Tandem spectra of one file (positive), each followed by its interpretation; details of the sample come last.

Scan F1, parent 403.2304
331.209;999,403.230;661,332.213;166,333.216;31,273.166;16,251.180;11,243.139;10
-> Likely formula C18H36O8 ([M+Na]+, ion C18H36NaO8+). Retention 4.3 min.
Possible structures for C18H36O8 [M+Na]+ (probability): CC(O)COC(C)COC(C)COC(C)COC(C)COCCC(=O)O 0.30 | CCC(C)COCCOCCOCCOCCOCCOCCC(=O)O 0.12 | CC(O)COC(C)COC(C)COC(C)COC(C)COC(C)C(=O)O (in silico) 0.03 | other 0.55

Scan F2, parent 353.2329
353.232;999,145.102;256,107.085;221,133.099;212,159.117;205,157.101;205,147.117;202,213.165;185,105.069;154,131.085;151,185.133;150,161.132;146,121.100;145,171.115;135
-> Best ion formula, uncertain: C20H33O5+. Retention 4.8 min.
Peak formulas, by exact mass: m/z 353.232 C20H33O5+ precursor | m/z 171.115 C13H15+ | m/z 161.132 C12H17+ | m/z 159.117 C12H15+ | m/z 157.101 C12H13+ | m/z 145.102 C11H13+ | m/z 131.085 C10H11+ | m/z 121.100 C9H13+ | m/z 107.085 C8H11+ | m/z 105.069 C8H9+

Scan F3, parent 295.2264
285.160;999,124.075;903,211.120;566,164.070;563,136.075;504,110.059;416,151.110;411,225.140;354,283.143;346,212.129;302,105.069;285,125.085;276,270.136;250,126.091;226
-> Fragments with one fitting formula: 105.069 C8H9+. Retention 4.3 min.

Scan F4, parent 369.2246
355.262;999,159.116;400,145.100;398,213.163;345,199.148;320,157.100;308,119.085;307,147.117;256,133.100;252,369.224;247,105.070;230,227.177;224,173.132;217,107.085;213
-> Best ion formula, uncertain: C20H33O6+. Another ion of the same compound would help confirm this. Retention 4.7 min.
Peak formulas, by exact mass: m/z 369.224 C20H33O6+ precursor | m/z 227.177 C17H23+ | m/z 199.148 C15H19+ | m/z 173.132 C13H17+ | m/z 159.116 C12H15+ | m/z 157.100 C12H13+ | m/z 147.117 C11H15+ | m/z 145.100 C11H13+ | m/z 133.100 C10H13+ | m/z 119.085 C9H11+ | m/z 107.085 C8H11+ | m/z 105.070 C8H9+

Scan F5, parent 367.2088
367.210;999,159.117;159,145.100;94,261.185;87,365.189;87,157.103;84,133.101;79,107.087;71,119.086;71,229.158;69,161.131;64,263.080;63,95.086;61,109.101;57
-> Best ion formula, uncertain: C20H31O6+. This scan alone may not settle the call. Retention 4.5 min.
Peak formulas, by exact mass: m/z 367.210 C20H31O6+ precursor | m/z 261.185 C17H25O2+ | m/z 229.158 C16H21O+ | m/z 161.131 C12H17+ | m/z 159.117 C12H15+ | m/z 145.100 C11H13+ | m/z 133.101 C10H13+ | m/z 119.086 C9H11+ | m/z 109.101 C8H13+ | m/z 95.086 C7H11+

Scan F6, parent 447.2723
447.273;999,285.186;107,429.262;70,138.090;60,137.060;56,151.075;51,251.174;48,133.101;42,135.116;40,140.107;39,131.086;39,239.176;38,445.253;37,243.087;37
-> Likely formula C24H40O6 ([M+Na]+, ion C24H40NaO6+). Likely class: Steroids and steroid derivatives. Another ion of the same compound would help confirm this. Retention 4.7 min.
Peak formulas, by exact mass: m/z 447.273 C24H40NaO6+ precursor | m/z 429.262 C24H38NaO5+ (H2O lost) | m/z 243.087 C11H15O6+ | m/z 151.075 C9H11O2+ | m/z 137.060 C8H9O2+ | m/z 135.116 C10H15+ | m/z 133.101 C10H13+

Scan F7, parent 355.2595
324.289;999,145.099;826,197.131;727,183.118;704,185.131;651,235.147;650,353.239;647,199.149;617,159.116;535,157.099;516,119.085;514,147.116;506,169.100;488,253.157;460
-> Fragments with one fitting formula: 159.116 C12H15+, 147.116 C11H15+, 119.085 C9H11+. Retention 5.0 min.

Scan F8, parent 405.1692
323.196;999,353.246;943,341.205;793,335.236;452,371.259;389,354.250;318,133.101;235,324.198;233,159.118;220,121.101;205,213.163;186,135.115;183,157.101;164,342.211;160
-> Fragments with one fitting formula: 157.101 C12H13+, 133.101 C10H13+, 121.101 C9H13+. Retention 5.2 min.

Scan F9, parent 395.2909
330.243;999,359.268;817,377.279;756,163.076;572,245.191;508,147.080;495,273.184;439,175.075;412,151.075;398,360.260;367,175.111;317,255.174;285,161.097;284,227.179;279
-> Best ion formula, uncertain: C22H39N2O4+. This scan alone may not settle the call. Retention 4.8 min.
Peak formulas, by exact mass: m/z 377.279 C22H37N2O3+ (H2O lost) | m/z 359.268 C22H35N2O2+ (2 H2O lost) | m/z 330.243 C21H32NO2+ (CH7NO2 lost) | m/z 175.111 C12H15O+ | m/z 175.075 C11H11O2+ | m/z 163.076 C10H11O2+ | m/z 151.075 C9H11O2+ | m/z 147.080 C10H11O+

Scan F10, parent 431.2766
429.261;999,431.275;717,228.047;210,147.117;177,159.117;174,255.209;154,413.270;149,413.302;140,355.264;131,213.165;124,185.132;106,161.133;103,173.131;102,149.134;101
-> Best ion formula, uncertain: C24H40NaO5+. Retention 5.1 min.

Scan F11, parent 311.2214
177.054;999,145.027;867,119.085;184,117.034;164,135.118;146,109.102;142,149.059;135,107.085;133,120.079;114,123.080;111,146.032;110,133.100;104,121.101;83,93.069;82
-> Fragments with one fitting formula: 133.100 C10H13+, 121.101 C9H13+, 119.085 C9H11+, 109.102 C8H13+, 107.085 C8H11+, 93.069 C7H9+. Retention 4.7 min.

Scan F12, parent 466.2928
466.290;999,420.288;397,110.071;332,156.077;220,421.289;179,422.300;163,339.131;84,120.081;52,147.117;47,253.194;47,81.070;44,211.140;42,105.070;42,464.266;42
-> Losses from the precursor: CH2O2 to 420.288. Fragments with one fitting formula: 147.117 C11H15+, 120.081 C8H10N+, 105.070 C8H9+, 81.070 C6H9+. Retention 4.3 min.

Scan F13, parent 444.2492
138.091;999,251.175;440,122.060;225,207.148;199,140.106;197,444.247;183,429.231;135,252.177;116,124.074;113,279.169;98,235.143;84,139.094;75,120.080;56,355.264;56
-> Fragments with one fitting formula: 120.080 C8H10N+. Retention 5.1 min.

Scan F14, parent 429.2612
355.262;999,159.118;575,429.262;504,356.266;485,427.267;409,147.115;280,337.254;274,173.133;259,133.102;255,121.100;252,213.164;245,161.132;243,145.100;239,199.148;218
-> Best ion formula, uncertain: C24H38NaO5+. This scan alone may not settle the call. Retention 5.1 min.
Peak formulas, by exact mass: m/z 429.262 C24H38NaO5+ precursor | m/z 355.262 C24H35O2+ (H3NaO3 lost) | m/z 199.148 C15H19+ | m/z 173.133 C13H17+ | m/z 161.132 C12H17+ | m/z 145.100 C11H13+ | m/z 133.102 C10H13+ | m/z 121.100 C9H13+

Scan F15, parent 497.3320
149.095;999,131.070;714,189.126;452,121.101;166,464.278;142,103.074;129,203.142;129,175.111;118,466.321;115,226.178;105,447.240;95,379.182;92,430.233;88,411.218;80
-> Fragments with one fitting formula: 121.101 C9H13+. Retention 5.1 min.

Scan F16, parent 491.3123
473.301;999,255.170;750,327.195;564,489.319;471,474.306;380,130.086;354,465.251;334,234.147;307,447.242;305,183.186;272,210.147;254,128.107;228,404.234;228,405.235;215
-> Best ion formula, uncertain: C27H43N2O6+. This scan alone may not settle the call. Retention 5.0 min.
Peak formulas, by exact mass: m/z 473.301 C27H41N2O5+ (H2O lost) | m/z 405.235 C22H33N2O5+ (C5H10O lost) | m/z 404.234 C27H32O3+• | m/z 327.195 C21H27O3+ | m/z 255.170 C13H23N2O3+ | m/z 234.147 C14H20NO2+ | m/z 210.147 C12H20NO2+ | m/z 183.186 C11H23N2+ | m/z 130.086 C6H12NO2+ | m/z 128.107 C7H14NO+

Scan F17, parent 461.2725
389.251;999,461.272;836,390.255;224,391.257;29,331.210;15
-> Likely formula C21H42O9 ([M+Na]+, ion C21H42NaO9+). Retention 4.7 min.
Possible structures for C21H42O9 [M+Na]+ (probability): CC(O)COC(C)COC(C)COC(C)COC(C)COC(C)COCCC(=O)O 0.24 | CC(O)COC(C)COC(C)COC(C)COC(C)COC(C)COC(C)C(=O)O (in silico) 0.11 | other 0.65

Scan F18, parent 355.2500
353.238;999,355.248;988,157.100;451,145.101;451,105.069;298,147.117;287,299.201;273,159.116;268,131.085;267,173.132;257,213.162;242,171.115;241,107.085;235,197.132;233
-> Fragments with one fitting formula: 147.117 C11H15+, 145.101 C11H13+, 131.085 C10H11+, 107.085 C8H11+, 105.069 C8H9+. Retention 4.8 min.

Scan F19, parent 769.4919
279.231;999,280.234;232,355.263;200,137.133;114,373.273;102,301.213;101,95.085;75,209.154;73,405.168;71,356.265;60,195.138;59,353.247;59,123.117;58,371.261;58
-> Fragments with one fitting formula: 137.133 C10H17+, 123.117 C9H15+, 95.085 C7H11+. Retention 5.1 min.

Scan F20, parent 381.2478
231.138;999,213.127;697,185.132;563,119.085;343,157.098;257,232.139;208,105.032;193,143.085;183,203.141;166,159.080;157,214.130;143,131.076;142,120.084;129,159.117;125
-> Best ion formula, uncertain: C18H37O8+. Another ion of the same compound would help confirm this. Much of the strong signal is not assigned to this ion. Retention 4.4 min.

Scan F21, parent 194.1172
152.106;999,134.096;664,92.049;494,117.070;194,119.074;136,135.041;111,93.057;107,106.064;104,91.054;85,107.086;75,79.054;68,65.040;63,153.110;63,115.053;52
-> [M+H]+ of C11H15NO2, probably fusaric acid methyl ester, CCCCc1ccc(C(=O)OC)nc1. Likely class: Pyridines and derivatives. Retention 5.0 min.
Possible structures for C11H15NO2 [M+H]+ (probability): fusaric acid methyl ester, CCCCc1ccc(C(=O)OC)nc1 0.77 | other 0.23
Peak formulas, by exact mass: m/z 152.106 C9H14NO+ (C2H2O lost) | m/z 134.096 C9H12N+ (piece *c1ccc(CCCC)cn1) | m/z 117.070 C9H9+ (C2H7NO2 lost) | m/z 115.053 C9H7+ (C2H9NO2 lost) | m/z 107.086 C8H11+ (C3H5NO2 lost) | m/z 106.064 C7H8N+ (C4H8O2 lost) | m/z 93.057 C6H7N+• | m/z 92.049 C6H6N+ | m/z 91.054 C7H7+ | m/z 79.054 C6H7+

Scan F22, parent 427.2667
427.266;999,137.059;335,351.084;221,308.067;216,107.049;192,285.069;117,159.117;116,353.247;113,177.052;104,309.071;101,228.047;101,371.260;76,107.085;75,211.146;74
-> Fragments with one fitting formula: 159.117 C12H15+, 107.085 C8H11+. Retention 4.8 min.

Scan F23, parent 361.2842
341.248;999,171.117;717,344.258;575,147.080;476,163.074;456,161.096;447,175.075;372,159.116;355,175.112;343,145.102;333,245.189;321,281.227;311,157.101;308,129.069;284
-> Composition C22H37N2O2+; not identified further. This scan alone may not settle the call. Retention 5.0 min.
Peak formulas, by exact mass: m/z 344.258 C22H34NO2+ (NH3 lost) | m/z 281.227 C21H29+ (CH8N2O2 lost) | m/z 245.189 C17H25O+ | m/z 175.112 C12H15O+ | m/z 175.075 C11H11O2+ | m/z 171.117 C13H15+ | m/z 163.074 C10H11O2+ | m/z 161.096 C11H13O+ | m/z 159.116 C12H15+ | m/z 157.101 C12H13+ | m/z 147.080 C10H11O+ | m/z 129.069 C10H9+

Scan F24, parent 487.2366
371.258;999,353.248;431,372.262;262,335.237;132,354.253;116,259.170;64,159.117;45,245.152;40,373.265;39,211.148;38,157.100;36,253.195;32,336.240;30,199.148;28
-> Best ion formula, uncertain: C24H39O8S+. Likely class: Steroids and steroid derivatives. Retention 4.6 min.
Possible structures for C24H38O8S [M+H]+ (probability): CC(CCC(=O)O)C1CCC2C3C(OS(=O)(=O)O)CC4CC(=O)CCC4(C)C3CC(O)C12C 0.22 | CC(CCC(=O)O)C1CCC2C3C(O)C=C4CC(OS(=O)(=O)O)CCC4(C)C3CC(O)C12C (in silico) 0.03 | other 0.75
Peak formulas, by exact mass: m/z 371.258 C21H39O3S+ | m/z 353.248 C21H37O2S+ | m/z 335.237 C21H35OS+ | m/z 259.170 C17H23O2+

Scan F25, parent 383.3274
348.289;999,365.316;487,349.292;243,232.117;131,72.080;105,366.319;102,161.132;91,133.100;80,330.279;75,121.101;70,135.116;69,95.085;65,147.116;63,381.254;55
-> Likely formula C22H42N2O3 ([M+H]+, ion C22H43N2O3+). Retention 5.0 min.
Peak formulas, by exact mass: m/z 365.316 C22H41N2O2+ (H2O lost) | m/z 348.289 C22H38NO2+ (H2O + NH3 lost) | m/z 330.279 C22H36NO+ (2 H2O + NH3 lost) | m/z 161.132 C12H17+ | m/z 147.116 C11H15+ | m/z 135.116 C10H15+ | m/z 133.100 C10H13+ | m/z 121.101 C9H13+ | m/z 95.085 C7H11+ | m/z 72.080 C4H10N+

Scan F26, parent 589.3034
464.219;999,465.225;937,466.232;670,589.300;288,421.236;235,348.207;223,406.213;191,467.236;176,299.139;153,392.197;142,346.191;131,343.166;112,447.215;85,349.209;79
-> Likely formula C33H40N4O6 ([M+H]+, ion C33H41N4O6+). Likely class: Tetrapyrroles and derivatives. Retention 4.8 min.
Possible structures for C33H40N4O6 [M+H]+ (probability): CC=C1C(=CC2=NC(=Cc3[nH]c(CC4NC(=O)C(CC)=C4C)c(C)c3CCC(=O)O)C(CCC(=O)O)=C2C)NC(=O)C1C (in silico) 0.13 | other 0.87
Peak formulas, by exact mass: m/z 589.300 C33H41N4O6+ precursor | m/z 466.232 C26H32N3O5+ | m/z 465.225 C28H33O6+ | m/z 447.215 C28H31O5+ | m/z 299.139 C17H19N2O3+

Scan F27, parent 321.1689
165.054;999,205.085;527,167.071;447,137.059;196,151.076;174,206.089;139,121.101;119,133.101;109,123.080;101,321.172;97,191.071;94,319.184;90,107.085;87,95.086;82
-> Best ion formula, uncertain: C18H25O5+. Retention 5.2 min.
Peak formulas, by exact mass: m/z 205.085 C12H13O3+ | m/z 191.071 C11H11O3+ | m/z 165.054 C9H9O3+ | m/z 137.059 C8H9O2+ | m/z 133.101 C10H13+ | m/z 123.080 C8H11O+ | m/z 121.101 C9H13+ | m/z 107.085 C8H11+

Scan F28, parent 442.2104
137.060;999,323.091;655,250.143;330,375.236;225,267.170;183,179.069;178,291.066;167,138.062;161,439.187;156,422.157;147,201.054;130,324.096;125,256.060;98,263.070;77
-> Unknown. Retention 4.4 min.

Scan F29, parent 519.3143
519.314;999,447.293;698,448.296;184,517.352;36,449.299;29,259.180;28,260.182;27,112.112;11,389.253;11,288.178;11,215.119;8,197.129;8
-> Best ion formula, uncertain: C24H48NaO10+. Another ion of the same compound would help confirm this. Retention 5.1 min.

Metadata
Organism or sample type: Mus musculus
Instrument: maXis
Preparation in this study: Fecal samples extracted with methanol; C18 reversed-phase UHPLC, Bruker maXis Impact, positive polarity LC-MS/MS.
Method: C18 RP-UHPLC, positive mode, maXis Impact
Extract: methanol
Material: feces
Dataset: SEED Mouse Fecal
